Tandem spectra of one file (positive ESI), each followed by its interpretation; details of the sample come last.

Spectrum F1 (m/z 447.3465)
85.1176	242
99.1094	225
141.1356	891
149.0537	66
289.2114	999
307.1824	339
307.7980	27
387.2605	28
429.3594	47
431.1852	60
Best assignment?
Ion formula probably C28H47O4+. A better scan would help confirm this. Some main peaks are unassigned, so the spectrum may be mixed. Retention time: 79.1 min.

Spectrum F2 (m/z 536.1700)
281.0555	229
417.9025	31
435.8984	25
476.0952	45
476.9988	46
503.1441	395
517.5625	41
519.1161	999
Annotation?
Likely siloxane background ion. A better scan would help confirm this. (p = 0.93). Retention time: 79.1 min.

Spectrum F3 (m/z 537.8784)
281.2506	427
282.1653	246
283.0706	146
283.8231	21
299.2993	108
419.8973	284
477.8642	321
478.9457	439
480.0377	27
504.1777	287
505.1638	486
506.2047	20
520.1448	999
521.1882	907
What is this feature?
Likely inorganic or metal-containing ion. A better scan would help confirm this. (p = 0.78). Retention time: 79.2 min.

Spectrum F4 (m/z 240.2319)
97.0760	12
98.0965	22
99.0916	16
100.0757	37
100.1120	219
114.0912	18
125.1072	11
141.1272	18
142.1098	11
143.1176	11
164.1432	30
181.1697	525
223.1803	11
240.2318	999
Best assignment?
Ion formula probably C15H30NO+. Retention time: 79.3 min.

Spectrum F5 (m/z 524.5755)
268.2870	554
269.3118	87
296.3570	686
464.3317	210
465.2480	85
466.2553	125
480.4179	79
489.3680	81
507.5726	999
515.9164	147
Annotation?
Ion formula probably C35H74NO+. Retention time: 79.4 min.

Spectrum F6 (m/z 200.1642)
97.0760	67
98.0963	186	C6H12N+
99.0802	33
116.1068	999	C6H14NO+ (C5H8O lost)
139.1227	601
140.1066	78	C8H14NO+ (C3H8O lost)
140.1260	269
157.1334	22
158.1173	673	C8H16NO2+ (C3H6 lost)
158.1523	22
200.1644	205	C11H22NO2+ precursor
Which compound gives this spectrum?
Likely formula C11H21NO2 ([M+H]+, ion C11H22NO2+). (p = 0.74). Retention time: 79.6 min.

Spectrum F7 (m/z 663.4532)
439.2028	116	C26H32O4P+
495.2650	999	C30H40O4P+
551.3281	789	C34H48O4P+
607.3904	233	C38H56O4P+ (C4H8 lost)
663.4548	25	C42H64O4P+ precursor
Which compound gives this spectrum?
Likely Tris(2,4-di-tert-butylphenyl)phosphate, CC(C)(C)c1ccc(OP(=O)(Oc2ccc(C(C)(C)C)cc2C(C)(C)C)Oc2ccc(C(C)(C)C)cc2C(C)(C)C)c(C(C)(C)C)c1 (C42H63O4P, [M+H]+). (p = 0.80). Retention time: 79.6 min.
Ranked candidates for C42H63O4P [M+H]+: Tris(2,4-di-tert-butylphenyl)phosphate, CC(C)(C)c1ccc(OP(=O)(Oc2ccc(C(C)(C)C)cc2C(C)(C)C)Oc2ccc(C(C)(C)C)cc2C(C)(C)C)c(C(C)(C)C)c1 (80%) | tris(3,5-ditert-butylphenyl) phosphate, CC(C)(C)c1cc(OP(=O)(Oc2cc(C(C)(C)C)cc(C(C)(C)C)c2)Oc2cc(C(C)(C)C)cc(C(C)(C)C)c2)cc(C(C)(C)C)c1 (4%) | not listed (16%)

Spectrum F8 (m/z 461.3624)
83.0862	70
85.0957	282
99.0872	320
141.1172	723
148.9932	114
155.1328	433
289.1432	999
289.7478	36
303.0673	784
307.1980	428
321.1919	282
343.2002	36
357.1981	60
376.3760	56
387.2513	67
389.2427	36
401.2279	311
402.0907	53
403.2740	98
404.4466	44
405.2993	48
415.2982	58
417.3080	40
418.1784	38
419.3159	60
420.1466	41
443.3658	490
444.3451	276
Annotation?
Ion formula probably C29H49O4+. A better scan would help confirm this. Some main peaks are unassigned, so the spectrum may be mixed. Retention time: 79.7 min.

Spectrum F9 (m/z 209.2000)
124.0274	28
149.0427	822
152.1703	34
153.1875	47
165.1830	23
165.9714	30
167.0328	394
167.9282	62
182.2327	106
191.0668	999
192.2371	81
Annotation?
Ion formula probably C13H25N2+. A better scan would help confirm this. Some main peaks are unassigned, so the spectrum may be mixed. Retention time: 79.9 min.

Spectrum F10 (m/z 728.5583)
339.3062	197	C25H39+
364.3244	96
365.3431	47	C24H45O2+
390.3379	999	C25H44NO2+
392.3925	23
587.6201	30
610.8289	22
668.6062	28
669.6012	47
709.8851	21
710.6632	171
711.7090	51
Best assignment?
Likely formula C41H78NO7P ([M+H]+, ion C41H79NO7P+). Likely class: Glycerophospholipids. A better scan would help confirm this. (p = 0.86). Retention time: 80.0 min.

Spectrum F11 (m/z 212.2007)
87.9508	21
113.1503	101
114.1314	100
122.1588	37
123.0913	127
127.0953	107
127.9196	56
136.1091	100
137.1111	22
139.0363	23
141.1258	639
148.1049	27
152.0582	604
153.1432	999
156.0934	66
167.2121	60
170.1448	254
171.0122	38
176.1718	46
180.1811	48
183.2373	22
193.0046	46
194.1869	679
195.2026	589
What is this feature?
Ion formula probably C13H26NO+. Some main peaks are unassigned, so the spectrum may be mixed. Retention time: 80.1 min.

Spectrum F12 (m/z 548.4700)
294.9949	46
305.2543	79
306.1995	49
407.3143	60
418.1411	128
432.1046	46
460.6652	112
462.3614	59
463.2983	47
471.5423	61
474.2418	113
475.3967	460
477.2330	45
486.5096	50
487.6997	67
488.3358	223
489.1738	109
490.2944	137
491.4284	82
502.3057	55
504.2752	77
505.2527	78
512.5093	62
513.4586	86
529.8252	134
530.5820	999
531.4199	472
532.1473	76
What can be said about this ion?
Ion formula probably C34H62NO4+. A better scan would help confirm this. Some main peaks are unassigned, so the spectrum may be mixed. Retention time: 80.2 min.

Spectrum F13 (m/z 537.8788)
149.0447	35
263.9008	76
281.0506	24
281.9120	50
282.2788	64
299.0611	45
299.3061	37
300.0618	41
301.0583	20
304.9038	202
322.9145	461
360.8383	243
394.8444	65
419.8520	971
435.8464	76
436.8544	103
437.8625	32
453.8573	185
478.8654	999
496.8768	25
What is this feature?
Likely inorganic or metal-containing ion. (p = 0.80). Retention time: 80.2 min.

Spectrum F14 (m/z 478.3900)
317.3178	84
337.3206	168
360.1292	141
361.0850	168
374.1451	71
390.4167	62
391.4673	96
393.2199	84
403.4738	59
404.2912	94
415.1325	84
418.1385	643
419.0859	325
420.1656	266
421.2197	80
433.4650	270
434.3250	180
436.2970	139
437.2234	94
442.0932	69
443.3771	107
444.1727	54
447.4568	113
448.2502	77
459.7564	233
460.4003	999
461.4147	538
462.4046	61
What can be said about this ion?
Ion formula probably C29H52NO4+. A better scan would help confirm this. Some main peaks are unassigned, so the spectrum may be mixed. Retention time: 80.4 min.

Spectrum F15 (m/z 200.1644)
97.0760	47
98.0963	150	C6H12N+
99.0805	35
116.1069	859	C6H14NO+ (C5H8O lost)
139.1227	503
140.1066	112	C8H14NO+ (C3H8O lost)
140.1260	233
158.1173	999	C8H16NO2+ (C3H6 lost)
182.1545	20
200.1644	468	C11H22NO2+ precursor
Which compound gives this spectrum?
Likely formula C11H21NO2 ([M+H]+, ion C11H22NO2+). (p = 0.74). Retention time: 80.6 min.

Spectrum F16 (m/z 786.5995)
184.0232	999	C7H6NO5+
522.4986	33
726.7490	23
728.6681	41
768.8412	55
769.7839	21
What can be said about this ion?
Composition C44H85NO8P+; not identified further. A better scan would help confirm this. (p = 0.98). Retention time: 80.6 min.

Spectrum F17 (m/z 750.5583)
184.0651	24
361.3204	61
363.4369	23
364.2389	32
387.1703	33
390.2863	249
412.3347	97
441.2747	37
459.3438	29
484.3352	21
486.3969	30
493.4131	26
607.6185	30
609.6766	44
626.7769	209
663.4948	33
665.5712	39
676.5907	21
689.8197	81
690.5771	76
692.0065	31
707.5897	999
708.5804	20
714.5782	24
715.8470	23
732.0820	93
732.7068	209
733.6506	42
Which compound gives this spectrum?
Ranked ion formulas (unconfirmed): C40H81NO9P+, score 0.09. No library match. Retention time: 80.6 min.

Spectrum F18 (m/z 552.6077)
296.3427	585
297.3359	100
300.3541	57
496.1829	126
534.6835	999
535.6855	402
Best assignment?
Likely inorganic or metal-containing ion. (p = 0.80). Retention time: 80.7 min.

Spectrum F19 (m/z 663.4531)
439.2029	122	C26H32O4P+
495.2653	999	C30H40O4P+
551.3284	772	C34H48O4P+
607.3906	220	C38H56O4P+ (C4H8 lost)
Annotation?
Likely Tris(2,4-di-tert-butylphenyl)phosphate, CC(C)(C)c1ccc(OP(=O)(Oc2ccc(C(C)(C)C)cc2C(C)(C)C)Oc2ccc(C(C)(C)C)cc2C(C)(C)C)c(C(C)(C)C)c1 (C42H63O4P, [M+H]+). (p = 0.80). Retention time: 80.7 min.
Ranked candidates for C42H63O4P [M+H]+: Tris(2,4-di-tert-butylphenyl)phosphate, CC(C)(C)c1ccc(OP(=O)(Oc2ccc(C(C)(C)C)cc2C(C)(C)C)Oc2ccc(C(C)(C)C)cc2C(C)(C)C)c(C(C)(C)C)c1 (80%) | tris(3,5-ditert-butylphenyl) phosphate, CC(C)(C)c1cc(OP(=O)(Oc2cc(C(C)(C)C)cc(C(C)(C)C)c2)Oc2cc(C(C)(C)C)cc(C(C)(C)C)c2)cc(C(C)(C)C)c1 (4%) | not listed (16%)

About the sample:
Source: Homo sapiens
Instrument: LTQ Orbitrap Velos
Study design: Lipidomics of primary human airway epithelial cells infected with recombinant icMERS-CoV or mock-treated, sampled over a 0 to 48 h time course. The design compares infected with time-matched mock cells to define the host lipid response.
Material: primary human airway epithelial cells
Method: lipidomics, positive mode, LC-MS/MS, LTQ Orbitrap Velos
Treatment: icMERS-CoV infection
Time: 0 h
Extract: MPLEx chloroform/methanol, lipid phase
Project: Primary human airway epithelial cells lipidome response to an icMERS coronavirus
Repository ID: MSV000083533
